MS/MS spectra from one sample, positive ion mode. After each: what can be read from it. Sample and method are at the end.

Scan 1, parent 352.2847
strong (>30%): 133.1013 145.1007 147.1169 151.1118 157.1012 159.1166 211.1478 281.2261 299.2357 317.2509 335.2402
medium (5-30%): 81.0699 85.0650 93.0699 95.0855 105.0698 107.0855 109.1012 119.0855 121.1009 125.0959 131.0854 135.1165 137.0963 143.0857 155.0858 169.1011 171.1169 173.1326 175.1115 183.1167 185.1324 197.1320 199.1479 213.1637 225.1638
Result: C21H38NO3+; most likely C21H34O3 as [M+NH4]+. No structure assigned. Elutes at 4.8 min.
Fragment ions: 299.2357 = C21H31O+; 281.2261 = C21H29+; 185.1324 = C14H17+; 183.1167 = C14H15+; 175.1115 = C12H15O+; 173.1326 = C13H17+; 171.1169 = C13H15+; 169.1011 = C13H13+; 159.1166 = C12H15+; 157.1012 = C12H13+; 155.0858 = C12H11+; 151.1118 = C10H15O+; 147.1169 = C11H15+; 145.1007 = C11H13+; 143.0857 = C11H11+; 137.0963 = C9H13O+; 135.1165 = C10H15+; 133.1013 = C10H13+; 131.0854 = C10H11+; 125.0959 = C8H13O+; 121.1009 = C9H13+; 119.0855 = C9H11+; 109.1012 = C8H13+; 107.0855 = C8H11+; 105.0698 = C8H9+; 95.0855 = C7H11+; 93.0699 = C7H9+; 85.0650 = C5H9O+; 81.0699 = C6H9+
Chance of each structure for C21H34O3 [M+NH4]+: CC(=O)C1CCC2C3CC(O)C4CC(O)CCC4(C)C3CCC12C: 0.34; 5alpha-pregnan-3alpha,11beta-diol-20-one, CC(=O)C1CCC2C3CCC4CC(O)CCC4(C)C3C(O)CC12C: 0.24; CC(=O)C1(O)CCC2C3CCC4CC(O)CCC4(C)C3CCC21C: 0.07; 3alpha,12alpha-Dihydroxy-5beta-pregnan-20-one, CC(=O)C1CCC2C3CCC4CC(O)CCC4(C)C3CC(O)C12C: 0.06; CCC1C(=O)CC2C3CCC4CC(O)C(O)CC4(C)C3CCC12C: 0.03; none of these: 0.26

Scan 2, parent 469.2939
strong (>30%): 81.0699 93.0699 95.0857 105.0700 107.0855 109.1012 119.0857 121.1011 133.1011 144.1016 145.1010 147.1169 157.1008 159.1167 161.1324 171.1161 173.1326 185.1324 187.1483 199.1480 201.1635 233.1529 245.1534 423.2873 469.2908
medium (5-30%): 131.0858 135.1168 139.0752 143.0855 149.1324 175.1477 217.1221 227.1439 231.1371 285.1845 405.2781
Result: Neutral losses: CH2O2 + H2O to 405.2781. Small ions: 173.1326 C13H17+, 171.1161 C13H15+, 161.1324 C12H17+, 159.1167 C12H15+, 157.1008 C12H13+, 149.1324 C11H17+, 147.1169 C11H15+, 145.1010 C11H13+, 143.0855 C11H11+, 135.1168 C10H15+, 133.1011 C10H13+, 131.0858 C10H11+, 121.1011 C9H13+, 119.0857 C9H11+, 109.1012 C8H13+, 107.0855 C8H11+, 105.0700 C8H9+, 95.0857 C7H11+, 93.0699 C7H9+, 81.0699 C6H9+. Elutes at 4.8 min.

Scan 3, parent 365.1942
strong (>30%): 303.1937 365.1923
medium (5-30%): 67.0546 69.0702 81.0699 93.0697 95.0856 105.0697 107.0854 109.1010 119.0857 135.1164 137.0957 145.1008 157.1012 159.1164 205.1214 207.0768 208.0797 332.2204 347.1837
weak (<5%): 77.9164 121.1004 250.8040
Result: Neutral losses: H2O to 347.1837. Small ions: 159.1164 C12H15+, 157.1012 C12H13+, 145.1008 C11H13+, 135.1164 C10H15+, 119.0857 C9H11+, 109.1010 C8H13+, 107.0854 C8H11+, 105.0697 C8H9+, 95.0856 C7H11+, 93.0697 C7H9+, 81.0699 C6H9+, 69.0702 C5H9+, 67.0546 C5H7+. Elutes at 4.7 min.

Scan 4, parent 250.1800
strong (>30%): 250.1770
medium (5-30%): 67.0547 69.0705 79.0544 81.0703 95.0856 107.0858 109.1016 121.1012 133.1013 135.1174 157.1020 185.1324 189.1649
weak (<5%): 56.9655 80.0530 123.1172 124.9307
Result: Tentative formulas, best first: C15H24NO2+ (76% of fragment height). The first would be C15H23NO2 as [M+H]+. If C15H24NO2+: fragment formulas: 185.1324 C14H17+, 157.1020 C12H13+, 135.1174 C10H15+, 133.1013 C10H13+, 123.1172 C9H15+, 121.1012 C9H13+, 109.1016 C8H13+, 107.0858 C8H11+, 95.0856 C7H11+, 81.0703 C6H9+, 79.0544 C6H7+, 69.0705 C5H9+, 67.0547 C5H7+. Elutes at 4.7 min.

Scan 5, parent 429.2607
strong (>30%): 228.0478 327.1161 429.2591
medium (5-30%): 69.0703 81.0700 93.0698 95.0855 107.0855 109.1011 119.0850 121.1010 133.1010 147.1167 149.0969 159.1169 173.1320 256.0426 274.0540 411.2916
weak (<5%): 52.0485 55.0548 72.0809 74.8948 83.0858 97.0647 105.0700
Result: Ion formula probably C24H38NaO5+. Elutes at 4.8 min.
Fragment ions: 429.2591 = C24H38NaO5+ precursor; 173.1320 = C13H17+; 159.1169 = C12H15+; 149.0969 = C10H13O+; 147.1167 = C11H15+; 133.1010 = C10H13+; 121.1010 = C9H13+; 119.0850 = C9H11+; 109.1011 = C8H13+; 107.0855 = C8H11+; 105.0700 = C8H9+; 97.0647 = C6H9O+; 95.0855 = C7H11+; 93.0698 = C7H9+; 83.0858 = C6H11+; 81.0700 = C6H9+; 69.0703 = C5H9+; 55.0548 = C4H7+

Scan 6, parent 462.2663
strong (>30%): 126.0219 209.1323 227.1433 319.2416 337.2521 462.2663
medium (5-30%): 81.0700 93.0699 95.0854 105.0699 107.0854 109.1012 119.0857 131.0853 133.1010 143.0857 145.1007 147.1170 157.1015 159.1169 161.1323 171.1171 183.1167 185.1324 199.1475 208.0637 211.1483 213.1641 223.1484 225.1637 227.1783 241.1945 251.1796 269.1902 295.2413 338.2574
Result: Ion formula probably C26H40NO4S+. Elutes at 4.8 min.
Fragment ions: 462.2663 = C26H40NO4S+ precursor; 337.2521 = C24H33O+; 319.2416 = C24H31+; 295.2413 = C22H31+; 269.1902 = C19H25O+; 251.1796 = C19H23+; 241.1945 = C18H25+; 227.1433 = C16H19O+; 225.1637 = C17H21+; 223.1484 = C17H19+; 213.1641 = C16H21+; 211.1483 = C16H19+; 209.1323 = C16H17+; 208.0637 = C7H14NO4S+; 199.1475 = C15H19+; 185.1324 = C14H17+; 183.1167 = C14H15+; 171.1171 = C13H15+; 161.1323 = C12H17+; 159.1169 = C12H15+; 157.1015 = C12H13+; 147.1170 = C11H15+; 145.1007 = C11H13+; 143.0857 = C11H11+; 133.1010 = C10H13+; 131.0853 = C10H11+; 126.0219 = C2H8NO3S+; 119.0857 = C9H11+; 109.1012 = C8H13+; 107.0854 = C8H11+; 105.0699 = C8H9+; 95.0854 = C7H11+; 93.0699 = C7H9+; 81.0700 = C6H9+

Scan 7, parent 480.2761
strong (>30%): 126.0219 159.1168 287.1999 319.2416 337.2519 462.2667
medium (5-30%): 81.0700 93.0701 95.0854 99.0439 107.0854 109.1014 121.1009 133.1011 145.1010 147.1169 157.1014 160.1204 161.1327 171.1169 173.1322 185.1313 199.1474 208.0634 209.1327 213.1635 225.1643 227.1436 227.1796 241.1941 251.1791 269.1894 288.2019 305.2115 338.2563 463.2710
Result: Ion formula probably C26H42NO5S+. Elutes at 4.9 min.
Fragment ions: 462.2667 = C26H40NO4S+; 337.2519 = C24H33O+; 319.2416 = C24H31+; 305.2115 = C19H29O3+; 287.1999 = C19H27O2+; 269.1894 = C19H25O+; 251.1791 = C19H23+; 241.1941 = C18H25+; 227.1796 = C17H23+; 227.1436 = C16H19O+; 225.1643 = C17H21+; 213.1635 = C16H21+; 209.1327 = C16H17+; 208.0634 = C7H14NO4S+; 199.1474 = C15H19+; 173.1322 = C13H17+; 171.1169 = C13H15+; 161.1327 = C12H17+; 159.1168 = C12H15+; 157.1014 = C12H13+; 147.1169 = C11H15+; 145.1010 = C11H13+; 133.1011 = C10H13+; 126.0219 = C2H8NO3S+; 121.1009 = C9H13+; 109.1014 = C8H13+; 107.0854 = C8H11+; 99.0439 = C5H7O2+; 95.0854 = C7H11+; 93.0701 = C7H9+; 81.0700 = C6H9+

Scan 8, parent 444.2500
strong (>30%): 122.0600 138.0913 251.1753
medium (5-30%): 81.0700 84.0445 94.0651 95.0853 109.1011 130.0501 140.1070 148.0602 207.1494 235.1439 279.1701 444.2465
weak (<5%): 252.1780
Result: Small ions: 140.1070 C8H14NO+, 138.0913 C8H12NO+, 130.0501 C5H8NO3+, 122.0600 C7H8NO+, 109.1011 C8H13+, 95.0853 C7H11+, 94.0651 C6H8N+, 84.0445 C4H6NO+, 81.0700 C6H9+. Tentative formulas, best first: C24H34N3O5+ (94% of fragment height). Elutes at 4.7 min.

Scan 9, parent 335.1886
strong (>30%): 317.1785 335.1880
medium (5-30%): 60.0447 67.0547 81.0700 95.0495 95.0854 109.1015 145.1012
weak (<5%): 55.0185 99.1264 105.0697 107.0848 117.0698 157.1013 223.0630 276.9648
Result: Ion formula probably C19H28ClN2O+. This scan alone may not settle the call. Elutes at 4.8 min.
Fragment ions: 335.1880 = C19H28ClN2O+ precursor; 317.1785 = C19H26ClN2+; 223.0630 = C11H12ClN2O+; 157.1013 = C12H13+; 145.1012 = C11H13+; 117.0698 = C9H9+; 109.1015 = C8H13+; 107.0848 = C8H11+; 105.0697 = C8H9+; 95.0854 = C7H11+; 95.0495 = C6H7O+; 81.0700 = C6H9+; 67.0547 = C5H7+; 60.0447 = C2H6NO+; 55.0185 = C3H3O+

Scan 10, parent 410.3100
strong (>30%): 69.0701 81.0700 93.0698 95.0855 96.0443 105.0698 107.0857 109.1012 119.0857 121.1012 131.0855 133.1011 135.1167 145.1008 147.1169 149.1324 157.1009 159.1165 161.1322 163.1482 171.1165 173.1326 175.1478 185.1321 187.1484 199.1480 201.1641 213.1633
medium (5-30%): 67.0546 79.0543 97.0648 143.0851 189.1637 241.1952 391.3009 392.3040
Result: Tentative formulas, best first: C20H44NO7+ (100% of fragment height). If C20H44NO7+: peaks explained: 213.1633 C16H21+, 201.1641 C15H21+, 199.1480 C15H19+, 189.1637 C14H21+, 187.1484 C14H19+, 185.1321 C14H17+, 175.1478 C13H19+, 173.1326 C13H17+, 171.1165 C13H15+, 163.1482 C12H19+, 161.1322 C12H17+, 159.1165 C12H15+, 157.1009 C12H13+, 149.1324 C11H17+, 147.1169 C11H15+, 145.1008 C11H13+, 143.0851 C11H11+, 135.1167 C10H15+, 133.1011 C10H13+, 131.0855 C10H11+, 121.1012 C9H13+, 119.0857 C9H11+, 109.1012 C8H13+, 107.0857 C8H11+, 105.0698 C8H9+, 97.0648 C6H9O+, 95.0855 C7H11+, 93.0698 C7H9+, 81.0700 C6H9+, 79.0543 C6H7+, 69.0701 C5H9+, 67.0546 C5H7+. Elutes at 4.8 min.

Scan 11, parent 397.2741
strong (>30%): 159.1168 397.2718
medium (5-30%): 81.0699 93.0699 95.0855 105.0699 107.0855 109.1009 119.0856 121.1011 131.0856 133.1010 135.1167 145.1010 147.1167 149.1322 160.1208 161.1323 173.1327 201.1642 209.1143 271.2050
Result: Ion formula probably C26H37O3+. Elutes at 4.8 min.
Fragment ions: 397.2718 = C26H37O3+ precursor; 271.2050 = C19H27O+; 201.1642 = C15H21+; 173.1327 = C13H17+; 161.1323 = C12H17+; 159.1168 = C12H15+; 149.1322 = C11H17+; 147.1167 = C11H15+; 145.1010 = C11H13+; 135.1167 = C10H15+; 133.1010 = C10H13+; 131.0856 = C10H11+; 121.1011 = C9H13+; 119.0856 = C9H11+; 109.1009 = C8H13+; 107.0855 = C8H11+; 105.0699 = C8H9+; 95.0855 = C7H11+; 93.0699 = C7H9+; 81.0699 = C6H9+

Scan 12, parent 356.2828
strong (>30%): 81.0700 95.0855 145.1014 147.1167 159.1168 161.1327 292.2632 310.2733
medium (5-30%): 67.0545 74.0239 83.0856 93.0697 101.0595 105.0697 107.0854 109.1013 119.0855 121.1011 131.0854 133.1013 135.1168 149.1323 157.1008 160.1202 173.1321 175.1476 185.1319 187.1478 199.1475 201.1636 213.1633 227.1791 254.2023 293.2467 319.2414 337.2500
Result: Small ions: 149.1323 C11H17+, 147.1167 C11H15+, 145.1014 C11H13+, 135.1168 C10H15+, 133.1013 C10H13+, 131.0854 C10H11+, 121.1011 C9H13+, 119.0855 C9H11+, 109.1013 C8H13+, 107.0854 C8H11+, 105.0697 C8H9+, 101.0595 C5H9O2+, 95.0855 C7H11+, 93.0697 C7H9+, 83.0856 C6H11+, 81.0700 C6H9+, 74.0239 C2H4NO2+, 67.0545 C5H7+. Elutes at 4.8 min.

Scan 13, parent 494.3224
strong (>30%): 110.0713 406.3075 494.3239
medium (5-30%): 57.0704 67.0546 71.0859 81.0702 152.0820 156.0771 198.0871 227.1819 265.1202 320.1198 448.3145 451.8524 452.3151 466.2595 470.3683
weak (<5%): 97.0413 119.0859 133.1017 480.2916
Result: C26H44N3O6+; most likely C26H43N3O6 as [M+H]+. No structure assigned. Elutes at 4.7 min.
Fragment ions: 494.3239 = C26H44N3O6+ precursor; 406.3075 = C23H40N3O3+; 198.0871 = C8H12N3O3+; 156.0771 = C6H10N3O2+; 152.0820 = C7H10N3O+; 133.1017 = C10H13+; 119.0859 = C9H11+; 110.0713 = C5H8N3+; 81.0702 = C6H9+; 71.0859 = C5H11+; 67.0546 = C5H7+; 57.0704 = C4H9+
Chance of each structure for C26H43N3O6 [M+H]+: CC(=O)N(C(=O)CCCCCCCCCCCCCCCCC(=O)O)C(Cc1cnc[nH]1)C(=O)O (in silico): 0.17; none of these: 0.83

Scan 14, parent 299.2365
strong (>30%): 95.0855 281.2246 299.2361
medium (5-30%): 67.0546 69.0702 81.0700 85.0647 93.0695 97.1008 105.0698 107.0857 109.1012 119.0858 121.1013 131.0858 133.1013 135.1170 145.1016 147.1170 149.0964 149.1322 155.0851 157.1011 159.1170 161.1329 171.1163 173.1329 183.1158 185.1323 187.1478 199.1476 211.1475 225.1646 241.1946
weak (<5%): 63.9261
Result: Ion formula C21H31O+; adduct and structure open. Elutes at 4.8 min.
Fragment ions: 299.2361 = C21H31O+ precursor; 241.1946 = C18H25+; 225.1646 = C17H21+; 211.1475 = C16H19+; 199.1476 = C15H19+; 187.1478 = C14H19+; 185.1323 = C14H17+; 173.1329 = C13H17+; 171.1163 = C13H15+; 161.1329 = C12H17+; 159.1170 = C12H15+; 157.1011 = C12H13+; 155.0851 = C12H11+; 149.1322 = C11H17+; 149.0964 = C10H13O+; 147.1170 = C11H15+; 145.1016 = C11H13+; 135.1170 = C10H15+; 133.1013 = C10H13+; 131.0858 = C10H11+; 121.1013 = C9H13+; 119.0858 = C9H11+; 109.1012 = C8H13+; 107.0857 = C8H11+; 105.0698 = C8H9+; 97.1008 = C7H13+; 95.0855 = C7H11+; 93.0695 = C7H9+; 85.0647 = C5H9O+; 81.0700 = C6H9+; 69.0702 = C5H9+; 67.0546 = C5H7+
Chance of each structure for C21H32O2 [M+H-H2O]+: 5beta-pregnan-3,20-dione, CC(=O)C1CCC2C3CCC4CC(=O)CCC4(C)C3CCC12C: 0.21; CC(=O)C1CCC2C3CC=C4CCCCC4(C)C3C(O)CC12C: 0.07; CC(=O)C1CCC2C3CCC4CC=CCC4(C)C3CC(O)C12C (in silico): 0.03; none of these: 0.69

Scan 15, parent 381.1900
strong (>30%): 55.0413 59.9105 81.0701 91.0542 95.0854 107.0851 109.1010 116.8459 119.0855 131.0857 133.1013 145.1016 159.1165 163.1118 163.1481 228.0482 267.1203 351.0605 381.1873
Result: Ion formula probably C20H29O7+. Elutes at 4.7 min.
Fragment ions: 381.1873 = C20H29O7+ precursor; 163.1481 = C12H19+; 163.1118 = C11H15O+; 159.1165 = C12H15+; 145.1016 = C11H13+; 133.1013 = C10H13+; 131.0857 = C10H11+; 119.0855 = C9H11+; 109.1010 = C8H13+; 107.0851 = C8H11+; 95.0854 = C7H11+; 91.0542 = C7H7+; 81.0701 = C6H9+

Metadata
Species: Mus musculus
Mass spectrometer: Q Exactive
Run details: method: C18 reverse phase, positive mode, Q Exactive; treatment: MV; sleep: ad libitum; material: stool; time: necropsy; strain: C57BL/6N; extract: methanol-water (1:1); latitude and longitude as deposited: 42.06 N, 87.67 W
Title: ONR Primary - Stool
Keywords: sleep, GNPS, ONR, Stool, Metabolomics
